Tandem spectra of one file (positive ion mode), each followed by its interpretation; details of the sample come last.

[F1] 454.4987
454.4998:4 "C30H64NO+ (precursor)"
452.5191:15
269.3034:1
268.3009:5
242.2824:4 "C16H36N+"
241.2714:17
240.2682:100 "C16H34N+"
230.2484:3
214.2509:5
213.2404:12
212.2369:68 "C14H30N+"
200.2365:2
58.0679:6
Result: Best ion formula, uncertain: C30H64NO+. (p = 0.80). Elutes at 10.9 min.

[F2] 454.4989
454.4977:3 "C30H64NO+ (precursor)"
452.5205:8
269.3050:1
268.3005:4
242.2812:3
241.2723:20
240.2683:100 "C16H34N+"
214.2510:3
213.2406:12
212.2370:72 "C14H30N+"
58.0672:6
Result: Best ion formula, uncertain: C30H64NO+. (p = 0.80). Elutes at 9.8 min.

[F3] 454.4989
454.4985:3 "C30H64NO+ (precursor)"
452.5178:8
268.2997:5 "C18H38N+"
242.2810:3
241.2721:21
240.2683:100 "C16H34N+"
230.2488:1
214.2509:4
213.2409:11
212.2371:69 "C14H30N+"
58.0671:6
Result: Best ion formula, uncertain: C30H64NO+. (p = 0.80). Elutes at 9.4 min.

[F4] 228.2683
228.2676:100 "C15H34N+ (precursor)"
212.2374:9 "C14H30N+ (CH4 lost)"
58.0665:3
Result: Composition C15H34N+; not identified further. Class: Organonitrogen compounds. (p = 0.99). Elutes at 9.4 min.

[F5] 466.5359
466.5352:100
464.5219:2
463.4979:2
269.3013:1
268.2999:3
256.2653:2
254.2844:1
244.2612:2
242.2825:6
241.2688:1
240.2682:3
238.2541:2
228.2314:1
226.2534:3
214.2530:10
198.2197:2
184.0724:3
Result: Composition C32H68N+; not identified further. Elutes at 9.3 min.

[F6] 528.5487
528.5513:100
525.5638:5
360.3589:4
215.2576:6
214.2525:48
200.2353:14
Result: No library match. Ranked ion formulas (unconfirmed): C37H70N+ 0.14. Elutes at 12.8 min.

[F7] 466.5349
466.5351:100 "C32H68N+ (precursor)"
270.3163:1
242.2838:3 "C16H36N+"
240.2665:1 "C16H34N+"
215.2558:2
214.2524:11 "C14H32N+"
200.2361:1 "C13H30N+"
180.9905:1
85.0993:1
Result: C32H68N+; most likely C32H68N as [M]+. No structure assigned. Class: Organonitrogen compounds. (p = 0.71). Elutes at 11.2 min.
Candidates for C32H68N [M]+, with the chance of each: 13% dodecyl-dimethyl-octadecylazanium, CCCCCCCCCCCCCCCCCC[N+](C)(C)CCCCCCCCCCCC; 87% other

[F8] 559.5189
559.5170:100 "C34H68N2NaO2+ (precursor)"
557.5949:5
557.5615:5
557.4422:22
556.5822:12
215.2574:8
214.2518:29 "C14H32N+"
201.2359:7
200.2368:41 "C13H30N+"
Result: Tentatively N-[2-(hexadecanoylamino)ethyl]hexadecanamide, CCCCCCCCCCCCCCCC(=O)NCCNC(=O)CCCCCCCCCCCCCCC or a related isomer (C34H68N2O2, [M+Na]+). Another ion of the same compound would help confirm this. (p = 0.55). Elutes at 12.0 min.

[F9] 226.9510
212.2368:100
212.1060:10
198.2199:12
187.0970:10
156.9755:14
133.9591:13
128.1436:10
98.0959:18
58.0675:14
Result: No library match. No confident formula. Elutes at 13.2 min.

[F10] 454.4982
454.4999:4 "C30H64NO+ (precursor)"
452.5150:13
269.3011:1
268.2980:5 "C18H38N+"
258.2761:1
242.2808:6
241.2720:19
240.2679:89 "C16H34N+"
230.2473:100 "C14H32NO+"
230.1795:1
215.2513:1
214.2523:7 "C14H32N+"
213.2411:12
212.2365:63 "C14H30N+"
212.1908:2
200.2359:4
58.0670:3
Result: Best ion formula, uncertain: C30H64NO+. (p = 0.80). Elutes at 12.5 min.

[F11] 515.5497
513.4027:2
512.5551:2
287.3125:2
286.3085:5 "C18H40NO+"
259.2837:18
258.2778:100 "C16H36NO+"
242.2865:2
240.2681:2
231.2517:2
230.2494:7
228.2690:2
214.2512:4 "C14H32N+"
201.2393:2
200.2360:20 "C13H30N+"
Result: Best ion formula, uncertain: C32H71N2O2+. (p = 0.66). Elutes at 11.8 min.

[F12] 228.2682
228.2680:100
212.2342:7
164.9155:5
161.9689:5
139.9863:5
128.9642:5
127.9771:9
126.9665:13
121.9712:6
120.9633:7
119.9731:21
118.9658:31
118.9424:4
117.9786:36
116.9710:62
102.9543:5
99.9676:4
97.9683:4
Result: Reads as inorganic or metal-containing ion. (p = 0.80). Elutes at 13.3 min.

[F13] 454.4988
454.4991:5 "C30H64NO+ (precursor)"
452.5198:12
452.4419:1
269.3019:1
268.3009:4
242.2838:5 "C16H36N+"
241.2714:14
240.2683:100 "C16H34N+"
230.2470:49 "C14H32NO+"
215.2575:2
214.2505:8
213.2407:12
212.2370:69 "C14H30N+"
201.2400:2
200.2366:4 "C13H30N+"
58.0678:6
Result: Best ion formula, uncertain: C30H64NO+. (p = 0.80). Elutes at 13.0 min.

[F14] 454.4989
454.5024:6
452.5201:15
268.3011:4
242.2826:4
241.2714:19
240.2685:100 "C16H34N+"
230.2481:24
215.2567:2
214.2516:9 "C14H32N+"
213.2406:12
212.2369:77 "C14H30N+"
200.2375:3
198.2186:1
170.1935:1
58.0676:4
Result: Best ion formula, uncertain: C30H64NO+. (p = 0.80). Elutes at 11.5 min.

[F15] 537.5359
537.5333:5 "C34H69N2O2+ (precursor)"
535.5546:4
534.5674:5
366.4136:4
300.3074:5
299.3070:26
283.2807:28
282.2784:100 "C18H36NO+"
282.2318:5
281.2953:15 "C18H37N2+"
228.2707:4
214.2526:16 "C14H32N+"
201.2407:5
200.2355:30
Result: Tentatively N-[2-(hexadecanoylamino)ethyl]hexadecanamide, CCCCCCCCCCCCCCCC(=O)NCCNC(=O)CCCCCCCCCCCCCCC or a related isomer (C34H68N2O2, [M+H]+). Class: Fatty Acyls. This scan alone may not settle the call. (p = 0.60). Elutes at 12.0 min.
Candidates for C34H68N2O2 [M+H]+, with the chance of each: 60% N-[2-(hexadecanoylamino)ethyl]hexadecanamide, CCCCCCCCCCCCCCCC(=O)NCCNC(=O)CCCCCCCCCCCCCCC; 40% other

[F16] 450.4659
450.4671:2 "C30H60NO+ (precursor)"
435.4742:2
434.4719:6
280.3004:2
270.2792:4
268.2986:7 "C18H38N+"
266.2821:1
252.2640:2
242.2848:4
242.2463:3
241.2722:5
240.2683:100 "C16H34N+"
238.2511:2
214.2523:14 "C14H32N+"
214.2162:4 "C13H28NO+"
213.2417:4
212.2366:77 "C14H30N+"
58.0674:4
Result: Best ion formula, uncertain: C30H60NO+. (p = 0.72). Elutes at 10.6 min.

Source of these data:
Source given for the study: food metagenome
Acquired on: maXis
This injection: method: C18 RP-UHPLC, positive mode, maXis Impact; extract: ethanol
Dataset: GFOP - Food - Plate8 normalLQ
Tags: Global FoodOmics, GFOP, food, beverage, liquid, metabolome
